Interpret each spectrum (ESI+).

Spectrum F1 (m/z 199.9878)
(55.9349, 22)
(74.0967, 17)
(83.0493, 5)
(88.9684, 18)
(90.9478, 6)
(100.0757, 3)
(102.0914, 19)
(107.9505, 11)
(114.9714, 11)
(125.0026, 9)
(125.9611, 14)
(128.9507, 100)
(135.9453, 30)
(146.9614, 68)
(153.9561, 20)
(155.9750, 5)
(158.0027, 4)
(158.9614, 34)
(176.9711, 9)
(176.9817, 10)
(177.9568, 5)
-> Likely inorganic or metal-containing ion. Retention 1.4 min.

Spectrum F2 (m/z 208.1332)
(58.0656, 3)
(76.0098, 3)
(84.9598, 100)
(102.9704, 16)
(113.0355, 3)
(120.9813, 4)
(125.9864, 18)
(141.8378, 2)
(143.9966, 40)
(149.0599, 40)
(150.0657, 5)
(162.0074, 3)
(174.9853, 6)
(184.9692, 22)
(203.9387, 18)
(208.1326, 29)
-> Best ion formula, uncertain: C12H18NO2+. Some main peaks are unassigned, so the spectrum may be mixed. Retention 1.4 min.

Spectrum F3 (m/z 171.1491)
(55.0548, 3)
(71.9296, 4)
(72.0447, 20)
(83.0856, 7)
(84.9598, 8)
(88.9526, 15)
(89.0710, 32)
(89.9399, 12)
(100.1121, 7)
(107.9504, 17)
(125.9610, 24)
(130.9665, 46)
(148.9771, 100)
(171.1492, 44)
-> Best ion formula, uncertain: C9H19N2O+. Some main peaks are unassigned, so the spectrum may be mixed. Retention 1.4 min.

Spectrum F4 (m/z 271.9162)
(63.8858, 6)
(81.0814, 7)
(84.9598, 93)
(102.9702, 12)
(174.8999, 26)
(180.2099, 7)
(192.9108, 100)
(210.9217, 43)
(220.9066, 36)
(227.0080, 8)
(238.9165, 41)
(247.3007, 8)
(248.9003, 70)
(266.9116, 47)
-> Likely inorganic or metal-containing ion. Retention 1.4 min.

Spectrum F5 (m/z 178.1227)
(58.0656, 18) [C3H8N+]
(73.0287, 19)
(73.0650, 2) [C4H9O+]
(88.0216, 6)
(90.9478, 2)
(91.0542, 9) [C7H7+]
(102.9483, 2)
(119.0492, 49) [C8H7O+]
(120.0526, 2)
(128.9509, 3)
(129.9513, 2)
(131.9745, 3)
(132.9588, 3)
(137.9641, 2)
(141.9589, 3)
(142.9670, 2)
(146.9612, 3)
(147.0441, 2)
(149.9852, 2)
(155.9749, 16)
(172.9524, 6)
(178.1226, 100) [C11H16NO+ (precursor)]
-> Tentatively trimethyl(phenacyl)azanium, C[N+](C)(C)CC(=O)c1ccccc1 (C11H16NO, [M]+). Retention 1.4 min.
Chance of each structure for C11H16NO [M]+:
trimethyl(phenacyl)azanium, C[N+](C)(C)CC(=O)c1ccccc1: 0.56
not listed: 0.44

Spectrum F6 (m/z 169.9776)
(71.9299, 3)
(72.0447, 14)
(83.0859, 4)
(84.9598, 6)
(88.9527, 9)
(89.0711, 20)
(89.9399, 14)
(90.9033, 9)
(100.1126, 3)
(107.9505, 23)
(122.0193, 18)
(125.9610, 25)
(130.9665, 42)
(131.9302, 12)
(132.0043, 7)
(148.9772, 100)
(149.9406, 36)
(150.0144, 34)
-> Likely inorganic or metal-containing ion. Retention 1.4 min.

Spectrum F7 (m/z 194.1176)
(58.0656, 19) [C3H8N+]
(89.0599, 4)
(107.0491, 3) [C7H7O+]
(135.0441, 55) [C8H7O2+]
(136.0469, 2)
(170.9733, 1)
(194.1177, 100) [C11H16NO2+ (precursor)]
-> Ion C11H16NO2+, likely [M]+ of C11H16NO2; structure open. Retention 1.5 min.
Chance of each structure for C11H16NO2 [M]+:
(4-carboxyphenyl)methyl-trimethylazanium, C[N+](C)(C)Cc1ccc(C(=O)O)cc1: 0.57
(3-carboxyphenyl)methyl-trimethylazanium, C[N+](C)(C)Cc1cccc(C(=O)O)c1: 0.06
not listed: 0.37

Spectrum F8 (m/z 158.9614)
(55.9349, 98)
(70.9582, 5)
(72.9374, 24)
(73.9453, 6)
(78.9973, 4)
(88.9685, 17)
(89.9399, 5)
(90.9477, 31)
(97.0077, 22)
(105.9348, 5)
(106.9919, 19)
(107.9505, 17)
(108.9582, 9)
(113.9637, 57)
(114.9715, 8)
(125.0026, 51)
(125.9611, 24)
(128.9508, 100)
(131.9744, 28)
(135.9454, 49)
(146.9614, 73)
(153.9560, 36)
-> Likely inorganic or metal-containing ion. Retention 1.5 min.

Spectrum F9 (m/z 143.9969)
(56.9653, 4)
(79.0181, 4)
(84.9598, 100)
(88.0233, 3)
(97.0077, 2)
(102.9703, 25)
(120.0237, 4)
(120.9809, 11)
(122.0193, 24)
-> Likely inorganic or metal-containing ion. Retention 1.5 min.

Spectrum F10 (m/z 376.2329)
(62.0605, 4) [C2H8NO+]
(81.0701, 5) [C6H9+]
(102.0914, 100) [C5H12NO+]
(103.0956, 4)
(123.1171, 18) [C9H15+]
(232.9279, 3)
(350.9297, 3)
(376.2336, 39) [C18H34NO7+ (precursor)]
-> Best ion formula, uncertain: C18H34NO7+. Retention 1.5 min.

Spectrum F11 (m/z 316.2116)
(76.0759, 11) [C3H10NO+]
(81.0701, 9) [C6H9+]
(84.0810, 6) [C5H10N+]
(85.0651, 3)
(102.0911, 2)
(115.0393, 2)
(116.1070, 100) [C6H14NO+]
(117.1102, 3)
(123.1168, 34) [C9H15+]
(142.1225, 4) [C8H16NO+]
(159.0652, 6) [C7H11O4+]
(176.0918, 9) [C7H14NO4+]
(216.1234, 31) [C10H18NO4+]
(316.2118, 92) [C16H30NO5+ (precursor)]
-> Tentatively COC(=O)CCC(=O)OCCN1C(C)(C)CC(O)CC1(C)C (C16H29NO5, [M+H]+). Retention 1.5 min.
Chance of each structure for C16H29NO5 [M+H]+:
COC(=O)CCC(=O)OCCN1C(C)(C)CC(O)CC1(C)C: 0.64
C=C(CC(=O)OC)OOCCN1C(C)(C)CC(O)CC1(C)C: 0.07
COC(=O)CCC(=O)OCCN1C(C)(C)CCC(O)C1(C)C: 0.03
not listed: 0.26

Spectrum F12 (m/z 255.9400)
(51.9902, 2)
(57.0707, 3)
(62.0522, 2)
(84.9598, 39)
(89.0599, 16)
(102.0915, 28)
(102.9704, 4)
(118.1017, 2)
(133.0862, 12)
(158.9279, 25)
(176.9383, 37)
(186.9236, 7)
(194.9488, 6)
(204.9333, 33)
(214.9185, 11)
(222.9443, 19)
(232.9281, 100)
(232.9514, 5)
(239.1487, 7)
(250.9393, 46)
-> Likely inorganic or metal-containing ion. Retention 1.5 min.

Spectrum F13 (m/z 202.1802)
(57.0704, 14) [C4H9+]
(62.0605, 100) [C2H8NO+]
(67.0547, 3)
(81.0698, 8) [C6H9+]
(83.0494, 7) [C5H7O+]
(85.0650, 5) [C5H9O+]
(102.0915, 11) [C5H12NO+]
(111.0442, 10)
(123.1168, 23) [C9H15+]
(146.1176, 6) [C7H16NO2+]
(202.1802, 39) [C11H24NO2+ (precursor)]
-> [M+H]+ of C11H23NO2, probably 4-Hydroxy-1-(2-hydroxyethyl)-2,2,6,6-tetramethylpiperidine, CC1(C)CC(O)CC(C)(C)N1CCO. Retention 1.5 min.
Chance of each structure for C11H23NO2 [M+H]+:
4-Hydroxy-1-(2-hydroxyethyl)-2,2,6,6-tetramethylpiperidine, CC1(C)CC(O)CC(C)(C)N1CCO: 0.85
not listed: 0.15

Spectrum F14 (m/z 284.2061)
(68.9203, 5)
(73.0287, 26) [C3H5O2+]
(89.0597, 100) [C4H9O2+]
(133.0858, 43) [C6H13O3+]
(202.1087, 5)
(233.9435, 6)
(239.1489, 43) [C10H23O6+]
(270.9882, 6)
-> Ion C12H30NO6+, likely [M+NH4]+ of C12H26O6; structure open. Class: Organooxygen compounds. Retention 1.6 min.
Chance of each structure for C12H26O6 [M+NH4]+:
3,6,9,12,15-Pentaoxaheptadecan-1-ol, CCOCCOCCOCCOCCOCCO: 0.54
not listed: 0.46

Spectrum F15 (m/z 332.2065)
(58.0656, 100) [C3H8N+]
(123.1170, 18) [C9H15+]
(140.1439, 4)
(177.9440, 4)
(232.9279, 4)
(234.2186, 4)
(236.2042, 4)
(262.1530, 4)
(281.1585, 4)
(332.2068, 77) [C16H30NO6+ (precursor)]
-> Ion C16H30NO6+, likely [M+H]+ of C16H29NO6; structure open. This scan alone may not settle the call. Retention 1.6 min.
Chance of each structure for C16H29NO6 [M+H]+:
3-hydroxyundecanoyl glutamic acid, CCCCCCCCC(O)CC(=O)NC(CCC(=O)O)C(=O)O (in silico): 0.04
3-hydroxydecanoyl L-2-aminoadipic acid, CCCCCCCC(O)CC(=O)NC(CCCC(=O)O)C(=O)O (in silico): 0.03
CC(O)C(NC(=O)CCCCCCCCCCC(=O)O)C(=O)O (in silico): 0.03
not listed: 0.90

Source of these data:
MS platform: Q Exactive
This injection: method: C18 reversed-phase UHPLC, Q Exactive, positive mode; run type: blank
Data set: EMP 500 Metabolomics
MassIVE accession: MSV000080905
